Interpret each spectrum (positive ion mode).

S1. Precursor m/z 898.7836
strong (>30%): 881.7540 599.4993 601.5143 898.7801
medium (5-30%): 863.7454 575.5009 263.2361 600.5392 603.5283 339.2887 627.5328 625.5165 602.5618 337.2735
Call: The ion is C57H104NO6+. A better scan would help confirm this. RT = 10.1 min

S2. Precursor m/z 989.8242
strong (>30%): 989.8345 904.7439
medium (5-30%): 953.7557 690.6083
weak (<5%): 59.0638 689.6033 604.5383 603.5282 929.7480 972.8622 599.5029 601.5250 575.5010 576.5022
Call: Best ion formula, uncertain: C63H109N2O6+. Another ion of the same compound would help confirm this. RT = 10.2 min

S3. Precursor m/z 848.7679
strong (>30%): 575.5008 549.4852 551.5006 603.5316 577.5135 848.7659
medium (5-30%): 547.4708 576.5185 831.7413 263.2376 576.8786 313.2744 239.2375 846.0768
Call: Best ion formula, uncertain: C53H102NO6+. Another ion of the same compound would help confirm this. RT = 10.3 min

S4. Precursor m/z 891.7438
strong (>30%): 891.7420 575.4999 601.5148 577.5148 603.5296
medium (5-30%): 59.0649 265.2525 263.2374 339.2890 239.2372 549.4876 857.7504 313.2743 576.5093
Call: Best ion formula, uncertain: C58H99O6+. A better scan would help confirm this. RT = 10.3 min

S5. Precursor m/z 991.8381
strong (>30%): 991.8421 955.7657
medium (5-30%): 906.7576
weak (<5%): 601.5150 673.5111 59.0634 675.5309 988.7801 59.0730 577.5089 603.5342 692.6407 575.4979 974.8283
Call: Best ion formula, uncertain: C63H111N2O6+. Another ion of the same compound would help confirm this. RT = 10.3 min

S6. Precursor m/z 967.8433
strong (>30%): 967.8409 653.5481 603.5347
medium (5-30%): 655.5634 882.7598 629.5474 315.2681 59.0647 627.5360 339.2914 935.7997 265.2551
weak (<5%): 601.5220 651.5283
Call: Best ion formula, uncertain: C61H111N2O6+. Another ion of the same compound would help confirm this. RT = 10.5 min.
Assigned peaks: 967.8409 C61H111N2O6+ precursor; 935.7997 C60H105NO6+•; 655.5634 C38H75N2O6+; 653.5481 C38H73N2O6+; 629.5474 C36H73N2O6+; 627.5360 C41H71O4+; 601.5220 C39H69O4+; 339.2914 C21H39O3+; 315.2681 C22H35O+

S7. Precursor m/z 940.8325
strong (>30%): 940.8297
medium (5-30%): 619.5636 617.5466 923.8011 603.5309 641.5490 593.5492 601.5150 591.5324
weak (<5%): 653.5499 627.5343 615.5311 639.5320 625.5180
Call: Best ion formula, uncertain: C58H111NNaO6+. Another ion of the same compound would help confirm this. RT = 10.7 min.
Assigned peaks: 940.8297 C58H111NNaO6+ precursor; 923.8011 C58H108NaO6+; 653.5499 C41H74NaO4+; 641.5490 C40H74NaO4+; 639.5320 C40H72NaO4+; 627.5343 C39H72NaO4+; 625.5180 C39H70NaO4+; 619.5636 C38H76NaO4+; 617.5466 C38H74NaO4+; 615.5311 C38H72NaO4+; 603.5309 C37H72NaO4+; 601.5150 C37H70NaO4+; 591.5324 C36H72NaO4+

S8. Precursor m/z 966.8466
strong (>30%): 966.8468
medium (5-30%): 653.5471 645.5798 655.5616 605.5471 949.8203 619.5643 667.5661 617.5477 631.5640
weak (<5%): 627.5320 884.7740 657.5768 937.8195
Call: The ion is C62H112NO6+. RT = 10.7 min.
Assigned peaks: 966.8468 C62H112NO6+ precursor; 949.8203 C62H109O6+; 937.8195 C61H109O6+; 884.7740 C56H102NO6+; 667.5661 C44H75O4+; 645.5798 C42H77O4+; 631.5640 C41H75O4+; 619.5643 C40H75O4+

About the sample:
Organism: Homo sapiens
This injection: material: white subcutaneous adipose tissue; method: QTOF positive mode
Dataset: Metabolomics Workbench ST000662 - GNPS - Lipidomics of hormone-sensitive lipase variants
Keywords: Metabolomics Workbench, ST000662, MS analysis
